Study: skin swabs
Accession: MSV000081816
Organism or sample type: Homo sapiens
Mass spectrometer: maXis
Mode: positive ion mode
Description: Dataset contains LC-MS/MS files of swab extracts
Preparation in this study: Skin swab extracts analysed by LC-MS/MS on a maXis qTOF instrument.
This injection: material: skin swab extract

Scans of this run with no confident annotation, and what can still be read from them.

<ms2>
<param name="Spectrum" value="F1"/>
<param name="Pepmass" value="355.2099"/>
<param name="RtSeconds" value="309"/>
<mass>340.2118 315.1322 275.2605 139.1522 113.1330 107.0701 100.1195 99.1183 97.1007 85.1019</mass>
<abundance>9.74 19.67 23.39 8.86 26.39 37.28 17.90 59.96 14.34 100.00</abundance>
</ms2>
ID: Tentative formulas, best first: C19H31O6+, score 0.31. By mass alone: 113.1330 C8H17+, 99.1183 C7H15+, 97.1007 C7H13+, 85.1019 C6H13+.

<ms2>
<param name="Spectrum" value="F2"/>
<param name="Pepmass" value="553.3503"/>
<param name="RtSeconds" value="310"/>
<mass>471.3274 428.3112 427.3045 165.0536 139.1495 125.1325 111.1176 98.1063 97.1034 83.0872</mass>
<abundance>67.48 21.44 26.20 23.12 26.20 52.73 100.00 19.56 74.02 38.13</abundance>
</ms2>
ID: By mass alone: 139.1495 C10H19+, 125.1325 C9H17+, 111.1176 C8H15+, 83.0872 C6H11+.

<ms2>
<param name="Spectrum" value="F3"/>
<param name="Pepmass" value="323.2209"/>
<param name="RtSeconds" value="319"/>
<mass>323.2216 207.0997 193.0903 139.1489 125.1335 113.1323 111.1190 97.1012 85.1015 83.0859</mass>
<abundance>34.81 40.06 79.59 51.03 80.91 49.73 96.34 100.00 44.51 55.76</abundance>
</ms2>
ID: By mass alone: 139.1489 C10H19+, 125.1335 C9H17+, 113.1323 C8H17+, 97.1012 C7H13+, 85.1015 C6H13+, 83.0859 C6H11+.

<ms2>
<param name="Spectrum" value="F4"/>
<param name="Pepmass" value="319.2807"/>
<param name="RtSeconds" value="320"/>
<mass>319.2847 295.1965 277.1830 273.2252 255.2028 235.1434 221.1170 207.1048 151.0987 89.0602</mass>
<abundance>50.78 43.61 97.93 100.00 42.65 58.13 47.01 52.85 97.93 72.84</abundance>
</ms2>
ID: By mass alone: 89.0602 C4H9O2+. Possible markers: 89.0602 (polyethylene glycol unit).

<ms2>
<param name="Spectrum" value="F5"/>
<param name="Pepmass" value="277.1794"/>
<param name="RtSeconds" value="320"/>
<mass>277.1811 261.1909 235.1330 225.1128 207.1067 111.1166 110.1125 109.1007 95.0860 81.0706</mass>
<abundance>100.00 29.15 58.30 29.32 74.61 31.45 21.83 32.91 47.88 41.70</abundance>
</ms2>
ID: Tentative composition C17H25O3+.

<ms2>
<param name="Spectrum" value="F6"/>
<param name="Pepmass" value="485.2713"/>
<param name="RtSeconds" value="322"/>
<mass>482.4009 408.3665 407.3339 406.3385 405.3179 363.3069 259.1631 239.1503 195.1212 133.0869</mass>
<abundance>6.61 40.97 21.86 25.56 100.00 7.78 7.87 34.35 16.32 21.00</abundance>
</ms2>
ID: Neutral losses: SO3 to 405.3179.

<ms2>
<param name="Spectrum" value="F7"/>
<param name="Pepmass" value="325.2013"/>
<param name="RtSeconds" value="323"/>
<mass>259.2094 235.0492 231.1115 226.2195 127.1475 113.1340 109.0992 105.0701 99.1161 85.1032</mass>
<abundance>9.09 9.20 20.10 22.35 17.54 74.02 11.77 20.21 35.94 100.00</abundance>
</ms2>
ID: By mass alone: 127.1475 C9H19+, 113.1340 C8H17+, 99.1161 C7H15+.

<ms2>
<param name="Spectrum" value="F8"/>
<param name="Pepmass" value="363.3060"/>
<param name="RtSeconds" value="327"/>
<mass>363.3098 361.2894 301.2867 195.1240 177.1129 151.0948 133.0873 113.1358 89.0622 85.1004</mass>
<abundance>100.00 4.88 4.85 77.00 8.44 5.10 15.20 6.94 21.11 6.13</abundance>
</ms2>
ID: Tentative formulas, best first: C20H43O5+, score 0.11. By mass alone: 85.1004 C6H13+.

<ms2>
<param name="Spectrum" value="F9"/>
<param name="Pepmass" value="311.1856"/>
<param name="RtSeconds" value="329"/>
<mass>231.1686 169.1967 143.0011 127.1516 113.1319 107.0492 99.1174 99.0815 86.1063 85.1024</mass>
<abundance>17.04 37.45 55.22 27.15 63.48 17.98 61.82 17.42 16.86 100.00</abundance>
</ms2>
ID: By mass alone: 169.1967 C12H25+, 113.1319 C8H17+, 99.1174 C7H15+, 85.1024 C6H13+.

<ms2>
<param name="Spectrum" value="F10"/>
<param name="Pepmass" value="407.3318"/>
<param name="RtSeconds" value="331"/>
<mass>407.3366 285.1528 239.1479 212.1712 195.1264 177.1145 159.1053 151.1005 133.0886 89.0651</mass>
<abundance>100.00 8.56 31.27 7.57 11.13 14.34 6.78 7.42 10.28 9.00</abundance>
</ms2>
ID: No annotation.

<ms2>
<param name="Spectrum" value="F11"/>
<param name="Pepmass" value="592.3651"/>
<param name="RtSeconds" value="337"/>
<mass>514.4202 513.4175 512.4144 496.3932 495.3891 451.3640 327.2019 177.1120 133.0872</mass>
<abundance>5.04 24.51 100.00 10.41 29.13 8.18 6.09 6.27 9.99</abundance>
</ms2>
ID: Tentative composition C26H58NO11S+.

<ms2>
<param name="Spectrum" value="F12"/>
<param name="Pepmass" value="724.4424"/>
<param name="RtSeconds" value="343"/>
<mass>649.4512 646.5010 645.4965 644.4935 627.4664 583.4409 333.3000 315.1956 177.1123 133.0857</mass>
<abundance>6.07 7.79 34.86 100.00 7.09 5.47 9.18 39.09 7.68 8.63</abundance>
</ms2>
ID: Tentative formulas, best first: C39H68NO7P2+, score 0.09.

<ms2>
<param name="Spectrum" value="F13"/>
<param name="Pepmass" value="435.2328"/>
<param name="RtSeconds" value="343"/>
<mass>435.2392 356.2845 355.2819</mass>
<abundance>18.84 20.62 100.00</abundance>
<ann>"C19H40NaO7S+ (precursor)" "" "C19H40NaO4+ (SO3 lost)"</ann>
</ms2>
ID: C19H40NaO7S+; most likely C19H40O7S as [M+Na]+. No structure assigned. Likely class: Organic sulfuric acids and derivatives. This scan alone may not settle the call. Confidence 0.83.
Ranked candidates for C19H40O7S [M+Na]+: 0.32 2-[2-(2-tridecoxyethoxy)ethoxy]ethyl hydrogen sulfate, CCCCCCCCCCCCCOCCOCCOCCOS(=O)(=O)O; 0.68 not listed

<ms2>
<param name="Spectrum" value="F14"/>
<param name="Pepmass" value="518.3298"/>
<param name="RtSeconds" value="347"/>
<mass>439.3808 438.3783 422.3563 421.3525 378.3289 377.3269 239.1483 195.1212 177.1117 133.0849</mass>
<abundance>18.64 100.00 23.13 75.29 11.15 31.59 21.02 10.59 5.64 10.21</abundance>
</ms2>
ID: Tentative composition C23H52NO9S+.

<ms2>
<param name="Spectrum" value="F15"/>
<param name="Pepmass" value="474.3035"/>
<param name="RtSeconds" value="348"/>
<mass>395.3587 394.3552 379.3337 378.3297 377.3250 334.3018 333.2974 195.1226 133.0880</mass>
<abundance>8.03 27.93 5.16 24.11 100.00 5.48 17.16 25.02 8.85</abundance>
<ann>"" "" "" "" "C21H45O5+ (H3NO3S lost)" "" "C19H41O4+" "C8H19O5+" ""</ann>
</ms2>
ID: Tentatively CCCCCCCCCCCCCOCCOCCOCCOCCOS(=O)(=O)O or a related isomer (C21H44O8S, [M+NH4]+). Likely class: Organic sulfuric acids and derivatives. Confidence 0.52.
Ranked candidates for C21H44O8S [M+NH4]+: 0.52 CCCCCCCCCCCCCOCCOCCOCCOCCOS(=O)(=O)O; 0.48 not listed
